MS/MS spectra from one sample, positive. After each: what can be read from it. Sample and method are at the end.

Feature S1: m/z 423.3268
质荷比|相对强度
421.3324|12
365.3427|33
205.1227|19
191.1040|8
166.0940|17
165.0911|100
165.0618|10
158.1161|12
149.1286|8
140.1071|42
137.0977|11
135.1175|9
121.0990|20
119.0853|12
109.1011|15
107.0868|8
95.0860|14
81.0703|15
Best ion formula, uncertain: C29H43O2+. A better scan would help confirm this. Estimated probability 0.75. tR 9.7 min.
Chance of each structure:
  CC(C)=CCCC(C)=CC=CC(C)=CCCC1(C)CCc2c(C)c(O)c(C)c(C)c2O1 as [M+H]+ 0.14
  Vatiquinone, CC(C)=CCCC(C)=CCCC(C)=CCCC(C)(O)CCC1=C(C)C(=O)C(C)=C(C)C1=O as [M+H-H2O]+ 0.13
  other 0.73
Fragment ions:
  m/z 205.1227 C13H17O2+
  m/z 165.0911 C10H13O2+
  m/z 135.1175 C10H15+
  m/z 119.0853 C9H11+
  m/z 109.1011 C8H13+
  m/z 95.0860 C7H11+
  m/z 81.0703 C6H9+

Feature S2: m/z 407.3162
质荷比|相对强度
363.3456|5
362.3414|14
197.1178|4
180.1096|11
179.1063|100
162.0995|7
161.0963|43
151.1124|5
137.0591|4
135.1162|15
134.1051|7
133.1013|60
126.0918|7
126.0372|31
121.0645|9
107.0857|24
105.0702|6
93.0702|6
Likely formula C25H42O4 ([M+H]+, ion C25H43O4+). Estimated probability 0.89. tR 9.6 min.
Chance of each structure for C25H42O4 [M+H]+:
  CCCCCCCCCCCCCC(=O)OC1CC(C)(C)C2=CC(=O)OC2(C)C1 (in silico) 0.21
  other 0.79
Fragment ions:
  m/z 197.1178 C11H17O3+
  m/z 179.1063 C11H15O2+
  m/z 161.0963 C11H13O+
  m/z 151.1124 C10H15O+
  m/z 135.1162 C10H15+
  m/z 133.1013 C10H13+
  m/z 121.0645 C8H9O+
  m/z 107.0857 C8H11+
  m/z 105.0702 C8H9+
  m/z 93.0702 C7H9+

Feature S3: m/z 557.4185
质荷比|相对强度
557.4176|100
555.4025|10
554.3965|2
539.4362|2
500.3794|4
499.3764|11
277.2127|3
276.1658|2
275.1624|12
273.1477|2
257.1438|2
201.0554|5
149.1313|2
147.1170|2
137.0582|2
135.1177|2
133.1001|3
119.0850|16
Best ion formula, uncertain: C33H58NaO5+. Estimated probability 0.53. tR 9.9 min.
Fragment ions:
  m/z 557.4176 C33H58NaO5+ (precursor)
  m/z 277.2127 C16H30NaO2+
  m/z 275.1624 C15H24NaO3+
  m/z 273.1477 C17H21O3+
  m/z 147.1170 C11H15+
  m/z 137.0582 C6H10NaO2+
  m/z 135.1177 C10H15+
  m/z 119.0850 C9H11+

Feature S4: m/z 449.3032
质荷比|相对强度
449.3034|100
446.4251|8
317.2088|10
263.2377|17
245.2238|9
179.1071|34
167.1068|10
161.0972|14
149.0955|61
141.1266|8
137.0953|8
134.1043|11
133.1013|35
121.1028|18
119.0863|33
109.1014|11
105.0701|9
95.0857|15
Best ion formula, uncertain: C28H42NaO3+. Estimated probability 0.53. tR 9.6 min.
Chance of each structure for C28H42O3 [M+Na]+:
  5,8-Epidioxyergosta-6,9(11),22-trien-3-ol, CC(C)C(C)C=CC(C)C1CCC2C34C=CC5(CC(O)CCC5(C)C3=CCC12C)OO4 0.14
  other 0.86
Fragment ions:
  m/z 449.3034 C28H42NaO3+ (precursor)
  m/z 317.2088 C18H30NaO3+
  m/z 263.2377 C18H31O+
  m/z 179.1071 C11H15O2+
  m/z 167.1068 C10H15O2+
  m/z 149.0955 C10H13O+
  m/z 141.1266 C9H17O+
  m/z 137.0953 C9H13O+
  m/z 133.1013 C10H13+
  m/z 119.0863 C9H11+
  m/z 109.1014 C8H13+
  m/z 105.0701 C8H9+
  m/z 95.0857 C7H11+

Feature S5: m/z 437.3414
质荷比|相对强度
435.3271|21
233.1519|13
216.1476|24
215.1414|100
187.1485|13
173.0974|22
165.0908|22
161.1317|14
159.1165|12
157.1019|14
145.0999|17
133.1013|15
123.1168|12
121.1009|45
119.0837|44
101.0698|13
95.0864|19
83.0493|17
Composition C30H45O2+; not identified further. tR 9.6 min.

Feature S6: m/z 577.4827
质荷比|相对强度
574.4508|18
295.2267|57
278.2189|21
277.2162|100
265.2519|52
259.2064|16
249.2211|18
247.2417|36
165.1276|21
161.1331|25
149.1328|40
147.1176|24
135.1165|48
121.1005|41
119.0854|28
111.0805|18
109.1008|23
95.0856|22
Best ion formula, uncertain: C36H65O5+. Estimated probability 0.63. tR 9.9 min.
Fragment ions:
  m/z 295.2267 C18H31O3+
  m/z 277.2162 C18H29O2+
  m/z 265.2519 C18H33O+
  m/z 259.2064 C18H27O+
  m/z 249.2211 C17H29O+
  m/z 247.2417 C18H31+
  m/z 165.1276 C11H17O+
  m/z 161.1331 C12H17+
  m/z 149.1328 C11H17+
  m/z 147.1176 C11H15+
  m/z 135.1165 C10H15+
  m/z 121.1005 C9H13+
  m/z 119.0854 C9H11+
  m/z 111.0805 C7H11O+
  m/z 109.1008 C8H13+
  m/z 95.0856 C7H11+

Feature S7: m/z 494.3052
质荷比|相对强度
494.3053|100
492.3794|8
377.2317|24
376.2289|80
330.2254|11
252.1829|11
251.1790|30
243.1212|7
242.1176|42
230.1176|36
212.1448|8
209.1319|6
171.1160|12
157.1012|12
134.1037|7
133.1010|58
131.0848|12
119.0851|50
Small ions: 157.1012 C12H13+, 133.1010 C10H13+, 119.0851 C9H11+. No formula scored well. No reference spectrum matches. tR 9.7 min.

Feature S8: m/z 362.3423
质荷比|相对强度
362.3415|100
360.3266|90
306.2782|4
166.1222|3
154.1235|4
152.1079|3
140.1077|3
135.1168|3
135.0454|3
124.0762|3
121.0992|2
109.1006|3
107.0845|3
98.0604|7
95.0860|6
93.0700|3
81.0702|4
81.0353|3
Composition C24H44NO+; not identified further. tR 9.7 min.

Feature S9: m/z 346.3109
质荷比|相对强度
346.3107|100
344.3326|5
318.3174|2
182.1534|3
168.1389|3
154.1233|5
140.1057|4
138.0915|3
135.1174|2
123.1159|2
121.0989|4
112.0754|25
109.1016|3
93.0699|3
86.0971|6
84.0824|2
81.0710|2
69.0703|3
Composition C23H40NO+; not identified further. A better scan would help confirm this. Estimated probability 0.94. tR 9.5 min.
Fragment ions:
  m/z 346.3107 C23H40NO+ (precursor)
  m/z 182.1534 C11H20NO+
  m/z 168.1389 C10H18NO+
  m/z 154.1233 C9H16NO+
  m/z 138.0915 C8H12NO+
  m/z 135.1174 C10H15+
  m/z 123.1159 C9H15+
  m/z 112.0754 C6H10NO+
  m/z 109.1016 C8H13+
  m/z 93.0699 C7H9+
  m/z 86.0971 C5H12N+
  m/z 69.0703 C5H9+

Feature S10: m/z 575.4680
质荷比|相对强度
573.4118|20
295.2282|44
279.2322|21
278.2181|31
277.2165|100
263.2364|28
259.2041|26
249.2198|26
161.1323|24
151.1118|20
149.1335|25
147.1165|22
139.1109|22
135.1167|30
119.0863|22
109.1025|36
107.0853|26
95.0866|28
Best ion formula, uncertain: C36H63O5+. The call may need more than this one scan. Estimated probability 0.58. tR 9.4 min.
Fragment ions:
  m/z 279.2322 C18H31O2+
  m/z 277.2165 C18H29O2+
  m/z 263.2364 C18H31O+
  m/z 161.1323 C12H17+
  m/z 151.1118 C10H15O+
  m/z 147.1165 C11H15+
  m/z 139.1109 C9H15O+
  m/z 135.1167 C10H15+
  m/z 119.0863 C9H11+
  m/z 107.0853 C8H11+

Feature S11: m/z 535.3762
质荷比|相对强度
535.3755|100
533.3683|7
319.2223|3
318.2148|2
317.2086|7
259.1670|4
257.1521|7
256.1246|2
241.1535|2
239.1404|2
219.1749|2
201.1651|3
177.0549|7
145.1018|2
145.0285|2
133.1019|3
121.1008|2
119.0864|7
Best ion formula, uncertain: C33H52NaO4+. This ion alone may not settle the call. Estimated probability 0.71. tR 9.7 min.
Fragment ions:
  m/z 317.2086 C18H30NaO3+
  m/z 259.1670 C15H24NaO2+
  m/z 239.1404 C15H20NaO+
  m/z 219.1749 C15H23O+
  m/z 177.0549 C10H9O3+
  m/z 145.1018 C11H13+
  m/z 145.0285 C9H5O2+
  m/z 133.1019 C10H13+
  m/z 121.1008 C9H13+
  m/z 119.0864 C9H11+

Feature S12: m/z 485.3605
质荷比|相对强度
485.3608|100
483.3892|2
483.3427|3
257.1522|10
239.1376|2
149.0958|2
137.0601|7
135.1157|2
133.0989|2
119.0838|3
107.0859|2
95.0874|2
Best ion formula, uncertain: C29H50NaO4+. tR 9.8 min.

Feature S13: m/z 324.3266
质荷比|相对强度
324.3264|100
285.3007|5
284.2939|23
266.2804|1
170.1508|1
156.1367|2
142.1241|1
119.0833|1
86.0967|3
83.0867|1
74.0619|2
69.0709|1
Formula candidates: C21H42NO+ (score 0.74, explains 39%). If right, neutral C21H41NO, [M+H]+. If C21H42NO+: fragments: 284.2939 C18H38NO+, 86.0967 C5H12N+. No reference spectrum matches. tR 9.8 min.

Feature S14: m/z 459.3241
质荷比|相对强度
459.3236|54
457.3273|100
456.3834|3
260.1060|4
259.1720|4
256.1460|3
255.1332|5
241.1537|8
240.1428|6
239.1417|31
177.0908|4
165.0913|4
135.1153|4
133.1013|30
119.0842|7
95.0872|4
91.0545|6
Composition C30H44NaO2+; not identified further. This ion alone may not settle the call. tR 9.6 min.

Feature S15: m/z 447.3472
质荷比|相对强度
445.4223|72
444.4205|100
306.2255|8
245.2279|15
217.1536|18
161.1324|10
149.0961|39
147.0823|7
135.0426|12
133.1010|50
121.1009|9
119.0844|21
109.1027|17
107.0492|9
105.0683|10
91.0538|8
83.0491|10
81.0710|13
Best ion formula, uncertain: C28H47O4+. Some main peaks are unassigned, so the spectrum may be mixed. tR 9.8 min.

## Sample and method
Source given for the study: food metagenome
Mass spectrometer: maXis
Extract: ethanol-water
Method: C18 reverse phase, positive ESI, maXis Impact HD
Material: food
Study: GFOP - Food - Plate1-26;28
Accession: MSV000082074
